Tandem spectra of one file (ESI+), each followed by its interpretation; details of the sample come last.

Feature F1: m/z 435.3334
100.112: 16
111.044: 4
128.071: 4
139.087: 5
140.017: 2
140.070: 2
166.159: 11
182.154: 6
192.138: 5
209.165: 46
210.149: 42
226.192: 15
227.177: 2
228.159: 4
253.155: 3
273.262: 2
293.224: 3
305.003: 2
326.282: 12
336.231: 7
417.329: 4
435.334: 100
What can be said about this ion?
Ion C24H43N4O3+, likely [M+H]+ of C24H42N4O3; structure open. It comes off at 431 s.
Fragment ions: m/z 100.112 C6H14N+; m/z 111.044 C6H7O2+; m/z 128.071 C6H10NO2+; m/z 139.087 C7H11N2O+; m/z 140.070 C7H10NO2+; m/z 166.159 C11H20N+; m/z 182.154 C11H20NO+; m/z 192.138 C12H18NO+; m/z 209.165 C12H21N2O+; m/z 210.149 C12H20NO2+; m/z 226.192 C12H24N3O+; m/z 228.159 C12H22NO3+; m/z 253.155 C13H21N2O3+; m/z 435.334 precursor

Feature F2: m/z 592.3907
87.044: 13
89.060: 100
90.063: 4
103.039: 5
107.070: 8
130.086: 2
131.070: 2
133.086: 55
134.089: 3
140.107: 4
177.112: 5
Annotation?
Ion C26H58NO13+, likely [M+NH4]+ of C26H54O13; structure open. Likely class: Organooxygen compounds. It comes off at 411 s.
Fragment ions: m/z 87.044 C4H7O2+; m/z 89.060 C4H9O2+; m/z 103.039 C4H7O3+; m/z 107.070 C4H11O3+; m/z 133.086 C6H13O3+; m/z 177.112 C8H17O4+
Structure candidates for C26H54O13 [M+NH4]+, most likely first: CCOCCOCCOCCOCCOCCOCCOCCOCCOCCOCCOCCOCCO: 0.43; OCCOCCOCCOCCOCCOCCCCOCCOCCOCCOCCOCCOCCO: 0.05; other: 0.52

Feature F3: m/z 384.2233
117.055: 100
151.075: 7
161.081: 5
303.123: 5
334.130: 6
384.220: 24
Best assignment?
Ion C16H34NO9+, likely [M+NH4]+ of C16H30O9; structure open. It comes off at 419 s.
Fragment ions: m/z 117.055 C5H9O3+; m/z 151.075 C9H11O2+; m/z 161.081 C7H13O4+; m/z 384.220 precursor
Structure candidates for C16H30O9 [M+NH4]+, most likely first: CCOC(=O)CCOCCOCCOCCOCCOCC(=O)OC: 0.13; other: 0.87

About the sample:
Source given for the study: environmental samples
MS platform: Q Exactive
Preparation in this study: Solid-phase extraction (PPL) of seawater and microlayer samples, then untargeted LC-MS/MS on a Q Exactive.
Extract: solid-phase extraction (PPL)
Setting: seaspray mesocosm
Material: total organic matter
Data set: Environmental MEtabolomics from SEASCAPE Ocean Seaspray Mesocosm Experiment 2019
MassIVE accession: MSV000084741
